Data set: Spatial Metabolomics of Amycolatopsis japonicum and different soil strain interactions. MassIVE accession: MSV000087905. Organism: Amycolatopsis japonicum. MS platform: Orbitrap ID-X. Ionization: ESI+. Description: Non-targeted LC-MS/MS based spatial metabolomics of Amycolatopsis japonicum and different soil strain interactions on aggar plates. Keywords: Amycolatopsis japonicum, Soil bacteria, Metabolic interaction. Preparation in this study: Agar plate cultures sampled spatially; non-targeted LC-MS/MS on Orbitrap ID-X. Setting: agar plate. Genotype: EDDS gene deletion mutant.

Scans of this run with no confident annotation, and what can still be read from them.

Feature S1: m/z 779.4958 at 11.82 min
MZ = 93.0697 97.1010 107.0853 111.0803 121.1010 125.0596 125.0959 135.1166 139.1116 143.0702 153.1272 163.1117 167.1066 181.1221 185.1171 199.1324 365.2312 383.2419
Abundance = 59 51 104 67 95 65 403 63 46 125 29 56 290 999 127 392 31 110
assignment = [C7H9+] [C7H13+] [C8H11+] [C7H11O+] [C9H13+] [C7H9O2+] [C8H13O+] [C10H15+] [C9H15O+] [C7H11O3+] - [C11H15O+] [C10H15O2+] [C11H17O2+] [C10H17O3+] [C11H19O3+] - [C21H35O6+]
What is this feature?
[M+H]+ of C43H70O12; a weak lead is CCC1CC2CCC(O2)C(C)C(=O)OC(C)CC2CCC(O2)C(C)C(=O)OC(C(C)C)CC2CCC(O2)C(C)C(=O)OC(C)CC2CCC(O2)C(C)C(=O)O1 or something close to it. Class: Macrolides and analogues.
Possible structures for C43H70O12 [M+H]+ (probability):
  Trinactin, CCC1CC2CCC(O2)C(C)C(=O)OC(CC)CC2CCC(O2)C(C)C(=O)OC(CC)CC2CCC(O2)C(C)C(=O)OC(C)CC2CCC(O2)C(C)C(=O)O1 0.30
  CCC1CC2CCC(O2)C(C)C(=O)OC(C)CC2CCC(O2)C(C)C(=O)OC(C(C)C)CC2CCC(O2)C(C)C(=O)OC(C)CC2CCC(O2)C(C)C(=O)O1 0.30
  something else 0.40

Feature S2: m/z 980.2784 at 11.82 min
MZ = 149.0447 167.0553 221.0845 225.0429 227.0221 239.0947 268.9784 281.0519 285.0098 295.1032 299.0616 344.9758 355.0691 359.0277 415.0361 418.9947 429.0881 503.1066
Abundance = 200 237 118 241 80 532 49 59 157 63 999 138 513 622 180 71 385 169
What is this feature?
Reads as siloxane background ion.

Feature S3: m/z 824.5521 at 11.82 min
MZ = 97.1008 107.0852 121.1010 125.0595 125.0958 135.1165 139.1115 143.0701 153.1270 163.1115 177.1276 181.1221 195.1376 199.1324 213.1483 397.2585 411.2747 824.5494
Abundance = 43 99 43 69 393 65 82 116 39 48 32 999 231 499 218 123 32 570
assignment = [C7H13+] [C8H11+] [C9H13+] [C7H9O2+] [C8H13O+] [C10H15+] [C9H15O+] [C7H11O3+] - [C11H15O+] - [C11H17O2+] [C12H19O2+] [C11H19O3+] [C12H21O3+] [C22H37O6+] - [C45H78NO12+ precursor]
What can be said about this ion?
[M+NH4]+ of C45H74O12; a weak lead is CCC1CC2CCC(O2)C(C)C(=O)OC(C)CC2CCC(O2)C(C)C(=O)OC(C(C)C)CC2CCC(O2)C(C)C(=O)OC(C(C)C)CC2CCC(O2)C(C)C(=O)O1 or something close to it. Class: Carboxylic acids and derivatives.
Possible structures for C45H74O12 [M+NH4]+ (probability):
  CCC1CC2CCC(O2)C(C)C(=O)OC(C)CC2CCC(O2)C(C)C(=O)OC(C(C)C)CC2CCC(O2)C(C)C(=O)OC(C(C)C)CC2CCC(O2)C(C)C(=O)O1 0.21
  CCC1CC2CCC(O2)C(C)C(=O)OC(C(C)C)CC2CCC(O2)C(C)C(=O)OC(C(C)C)CC2CCC(O2)C(C)C(=O)OC(C)CC2CCC(O2)C(C)C(=O)O1 0.16
  CCC1CC2CCC(O2)C(C)C(=O)OC(CC)CC2CCC(O2)C(C)C(=O)OC(C(C)C)CC2CCC(O2)C(C)C(=O)OC(CC)CC2CCC(O2)C(C)C(=O)O1 (in silico) 0.06
  something else 0.57

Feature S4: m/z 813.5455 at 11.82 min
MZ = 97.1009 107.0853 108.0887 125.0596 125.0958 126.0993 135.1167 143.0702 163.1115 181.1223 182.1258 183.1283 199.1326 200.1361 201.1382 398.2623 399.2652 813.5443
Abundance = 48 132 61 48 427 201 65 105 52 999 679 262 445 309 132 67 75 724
assignment = [C7H13+] [C8H11+] - [C7H9O2+] [C8H13O+] - [C10H15+] [C7H11O3+] [C11H15O+] [C11H17O2+] - - [C11H19O3+] - - - - [C43H77N2O12+ precursor]
What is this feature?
Best ion formula, uncertain: C43H77N2O12+. Another ion of the same compound would help confirm this.

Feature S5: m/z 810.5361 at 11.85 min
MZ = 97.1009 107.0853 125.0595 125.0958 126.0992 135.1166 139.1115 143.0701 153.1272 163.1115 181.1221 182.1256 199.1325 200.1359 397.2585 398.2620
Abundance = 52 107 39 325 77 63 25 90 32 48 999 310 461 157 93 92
assignment = [C7H13+] [C8H11+] - [C8H13O+] - [C10H15+] - [C7H11O3+] - [C11H15O+] [C11H17O2+] - [C11H19O3+] - [C22H37O6+] -
Which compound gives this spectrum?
[M+NH4]+ of C44H72O12; a weak lead is CCC1CC2CCC(O2)C(C)C(=O)OC(C(C)C)CC2CCC(O2)C(C)C(=O)OC(CC)CC2CCC(O2)C(C)C(=O)OC(C)CC2CCC(O2)C(C)C(=O)O1 or something close to it.
Possible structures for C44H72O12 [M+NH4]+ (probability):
  Tetranactin, CCC1CC2CCC(O2)C(C)C(=O)OC(CC)CC2CCC(O2)C(C)C(=O)OC(CC)CC2CCC(O2)C(C)C(=O)OC(CC)CC2CCC(O2)C(C)C(=O)O1 0.30
  CCC1CC2CCC(O2)C(C)C(=O)OC(C(C)C)CC2CCC(O2)C(C)C(=O)OC(CC)CC2CCC(O2)C(C)C(=O)OC(C)CC2CCC(O2)C(C)C(=O)O1 0.15
  CCC1CC2CCC(O2)C(C)C(=O)OC(C)CC2CCC(O2)C(C)C(=O)OC(C(C)C)CC2CCC(O2)C(C)C(=O)OC(CC)CC2CCC(O2)C(C)C(=O)O1 0.10
  something else 0.45

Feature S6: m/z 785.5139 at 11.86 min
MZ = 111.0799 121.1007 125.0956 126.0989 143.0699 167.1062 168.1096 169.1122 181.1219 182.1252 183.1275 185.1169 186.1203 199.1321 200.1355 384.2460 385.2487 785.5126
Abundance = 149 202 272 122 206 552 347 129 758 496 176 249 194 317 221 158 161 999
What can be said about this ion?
Small ions: 143.0699 C7H11O3+, 125.0956 C8H13O+, 121.1007 C9H13+.

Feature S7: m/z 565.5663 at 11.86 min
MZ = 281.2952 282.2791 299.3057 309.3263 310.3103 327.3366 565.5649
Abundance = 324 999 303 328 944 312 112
assignment = [C18H37N2+] [C18H36NO+] [C18H39N2O+] [C20H41N2+] [C20H40NO+] [C20H43N2O+] [C36H73N2O2+ precursor]
Best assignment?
[M+H]+ of C36H72N2O2; a weak lead is N-[2-(hexadecanoylamino)ethyl]octadecanamide, CCCCCCCCCCCCCCCCCC(=O)NCCNC(=O)CCCCCCCCCCCCCCC or something close to it. Class: Fatty Acyls.
Possible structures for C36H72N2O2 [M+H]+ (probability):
  N-[2-(hexadecanoylamino)ethyl]octadecanamide, CCCCCCCCCCCCCCCCCC(=O)NCCNC(=O)CCCCCCCCCCCCCCC 0.65
  something else 0.35

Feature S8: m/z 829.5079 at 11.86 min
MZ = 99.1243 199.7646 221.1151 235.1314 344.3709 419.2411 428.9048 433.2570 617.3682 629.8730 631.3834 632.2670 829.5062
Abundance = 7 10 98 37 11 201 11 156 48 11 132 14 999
assignment = - - [C11H18NaO3+] - - - - - [C35H53O9+] - [C36H55O9+] - [C45H74NaO12+ precursor]
Annotation?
[M+Na]+ of C45H74O12; a weak lead is CCC1CC2CCC(O2)C(C)C(=O)OC(C)CC2CCC(O2)C(C)C(=O)OC(C(C)C)CC2CCC(O2)C(C)C(=O)OC(C(C)C)CC2CCC(O2)C(C)C(=O)O1 or something close to it. Class: Carboxylic acids and derivatives.
Possible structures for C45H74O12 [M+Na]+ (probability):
  CCC1CC2CCC(O2)C(C)C(=O)OC(C)CC2CCC(O2)C(C)C(=O)OC(C(C)C)CC2CCC(O2)C(C)C(=O)OC(C(C)C)CC2CCC(O2)C(C)C(=O)O1 0.21
  CCC1CC2CCC(O2)C(C)C(=O)OC(C(C)C)CC2CCC(O2)C(C)C(=O)OC(C(C)C)CC2CCC(O2)C(C)C(=O)OC(C)CC2CCC(O2)C(C)C(=O)O1 0.12
  CCC1CC2CCC(O2)C(C)C(=O)OC(CC)CC2CCC(O2)C(C)C(=O)OC(C(C)C)CC2CCC(O2)C(C)C(=O)OC(CC)CC2CCC(O2)C(C)C(=O)O1 (in silico) 0.06
  something else 0.61

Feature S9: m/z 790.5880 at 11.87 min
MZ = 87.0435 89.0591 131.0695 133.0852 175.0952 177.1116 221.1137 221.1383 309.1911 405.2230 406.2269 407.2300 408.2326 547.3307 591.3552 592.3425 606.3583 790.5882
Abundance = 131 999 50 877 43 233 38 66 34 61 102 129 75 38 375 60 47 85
assignment = [C4H7O2+] [C4H9O2+] [C6H11O3+] [C6H13O3+] [C8H15O4+] [C8H17O4+] - [C10H21O5+] - - - [C22H33NO6+•] - - - - - [C39H84NO14+ precursor]
What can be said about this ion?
Ion C39H84NO14+, likely [M+NH4]+ of C39H80O14; structure open. Class: Organooxygen compounds.
Possible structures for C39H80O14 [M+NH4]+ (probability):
  CCCCCCCCCCCCCOCCOCCOCCOCCOCCOCCOCCOCCOCCOCCOCCOCCOCCO 0.30
  CCCCCCCCCCCC(C)OCCOCCOCCOCCOCCOCCOCCOCCOCCOCCOCCOCCOCCO (in silico) 0.04
  CC(C)CCCCCCCCCCOCCOCCOCCOCCOCCOCCOCCOCCOCCOCCOCCOCCOCCO 0.04
  something else 0.62

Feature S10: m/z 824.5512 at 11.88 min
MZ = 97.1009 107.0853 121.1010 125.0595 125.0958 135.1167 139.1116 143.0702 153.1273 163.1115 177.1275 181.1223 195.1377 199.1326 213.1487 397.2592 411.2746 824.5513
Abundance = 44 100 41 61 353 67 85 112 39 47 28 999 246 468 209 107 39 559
assignment = [C7H13+] [C8H11+] [C9H13+] [C7H9O2+] [C8H13O+] [C10H15+] [C9H15O+] [C7H11O3+] - [C11H15O+] - [C11H17O2+] [C12H19O2+] [C11H19O3+] [C12H21O3+] [C22H37O6+] - [C45H78NO12+ precursor]
Identity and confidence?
[M+NH4]+ of C45H74O12; a weak lead is CCC1CC2CCC(O2)C(C)C(=O)OC(C)CC2CCC(O2)C(C)C(=O)OC(C(C)C)CC2CCC(O2)C(C)C(=O)OC(C(C)C)CC2CCC(O2)C(C)C(=O)O1 or something close to it. Class: Carboxylic acids and derivatives.
Possible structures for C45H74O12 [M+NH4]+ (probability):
  CCC1CC2CCC(O2)C(C)C(=O)OC(C)CC2CCC(O2)C(C)C(=O)OC(C(C)C)CC2CCC(O2)C(C)C(=O)OC(C(C)C)CC2CCC(O2)C(C)C(=O)O1 0.21
  CCC1CC2CCC(O2)C(C)C(=O)OC(C(C)C)CC2CCC(O2)C(C)C(=O)OC(C(C)C)CC2CCC(O2)C(C)C(=O)OC(C)CC2CCC(O2)C(C)C(=O)O1 0.16
  CCC1CC2CCC(O2)C(C)C(=O)OC(CC)CC2CCC(O2)C(C)C(=O)OC(C(C)C)CC2CCC(O2)C(C)C(=O)OC(CC)CC2CCC(O2)C(C)C(=O)O1 (in silico) 0.06
  something else 0.57

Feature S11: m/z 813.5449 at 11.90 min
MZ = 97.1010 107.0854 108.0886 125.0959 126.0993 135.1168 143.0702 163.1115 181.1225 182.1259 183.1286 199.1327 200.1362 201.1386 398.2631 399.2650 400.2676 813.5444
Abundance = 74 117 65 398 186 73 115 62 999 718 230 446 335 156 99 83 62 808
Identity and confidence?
Small ions: 163.1115 C11H15O+, 143.0702 C7H11O3+, 135.1168 C10H15+, 125.0959 C8H13O+, 107.0854 C8H11+, 97.1010 C7H13+.

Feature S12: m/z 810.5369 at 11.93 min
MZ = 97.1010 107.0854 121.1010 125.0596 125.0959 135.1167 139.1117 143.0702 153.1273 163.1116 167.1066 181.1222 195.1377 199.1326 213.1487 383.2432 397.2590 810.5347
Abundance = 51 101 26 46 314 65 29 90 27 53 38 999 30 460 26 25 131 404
assignment = [C7H13+] [C8H11+] - [C7H9O2+] [C8H13O+] [C10H15+] - [C7H11O3+] - [C11H15O+] - [C11H17O2+] - [C11H19O3+] - - [C22H37O6+] [C44H76NO12+ precursor]
Annotation?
[M+NH4]+ of C44H72O12; a weak lead is CCC1CC2CCC(O2)C(C)C(=O)OC(C(C)C)CC2CCC(O2)C(C)C(=O)OC(CC)CC2CCC(O2)C(C)C(=O)OC(C)CC2CCC(O2)C(C)C(=O)O1 or something close to it.
Possible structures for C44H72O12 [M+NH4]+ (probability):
  Tetranactin, CCC1CC2CCC(O2)C(C)C(=O)OC(CC)CC2CCC(O2)C(C)C(=O)OC(CC)CC2CCC(O2)C(C)C(=O)OC(CC)CC2CCC(O2)C(C)C(=O)O1 0.30
  CCC1CC2CCC(O2)C(C)C(=O)OC(C(C)C)CC2CCC(O2)C(C)C(=O)OC(CC)CC2CCC(O2)C(C)C(=O)OC(C)CC2CCC(O2)C(C)C(=O)O1 0.15
  CCC1CC2CCC(O2)C(C)C(=O)OC(C)CC2CCC(O2)C(C)C(=O)OC(C(C)C)CC2CCC(O2)C(C)C(=O)OC(CC)CC2CCC(O2)C(C)C(=O)O1 0.10
  something else 0.45

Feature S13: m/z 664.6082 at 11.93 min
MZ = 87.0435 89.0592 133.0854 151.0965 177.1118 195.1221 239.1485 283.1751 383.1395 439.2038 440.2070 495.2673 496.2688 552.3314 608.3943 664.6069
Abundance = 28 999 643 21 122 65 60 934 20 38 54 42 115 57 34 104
assignment = - - - - - [C8H19O5+] [C10H23O6+] [C12H27O7+] - - - - - - - [C38H82NO7+ precursor]
Annotation?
Best ion formula, uncertain: C38H82NO7+.
Possible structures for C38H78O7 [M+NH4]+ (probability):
  CCCCCCCCCCCCCOCCOCCOCCOCCOCCOCCOCCCCCCCCCCCCC 0.13
  CCCCCCCCCCCCCCCCCCCCCCCCCCOCCOCCOCCOCCOCCOCCO (in silico) 0.06
  something else 0.81

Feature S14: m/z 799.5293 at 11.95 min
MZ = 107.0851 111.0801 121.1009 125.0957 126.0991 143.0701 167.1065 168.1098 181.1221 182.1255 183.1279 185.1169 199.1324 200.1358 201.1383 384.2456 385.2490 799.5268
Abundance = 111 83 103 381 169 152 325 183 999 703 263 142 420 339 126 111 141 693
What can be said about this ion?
Small ions: 143.0701 C7H11O3+, 125.0957 C8H13O+, 121.1009 C9H13+, 111.0801 C7H11O+, 107.0851 C8H11+.

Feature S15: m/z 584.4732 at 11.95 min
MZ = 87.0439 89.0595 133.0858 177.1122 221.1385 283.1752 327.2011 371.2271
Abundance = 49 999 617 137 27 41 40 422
assignment = [C4H7O2+] [C4H9O2+] [C6H13O3+] [C8H17O4+] - [C12H27O7+] [C14H31O8+] [C16H35O9+]
Annotation?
[M+NH4]+ of C30H62O9; a weak lead is CCCCCCCCCCCCCCOCCOCCOCCOCCOCCOCCOCCOCCO or something close to it. Class: Organooxygen compounds.
Possible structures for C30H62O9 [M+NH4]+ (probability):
  CCCCCCCCCCCCCCOCCOCCOCCOCCOCCOCCOCCOCCO 0.60
  something else 0.40
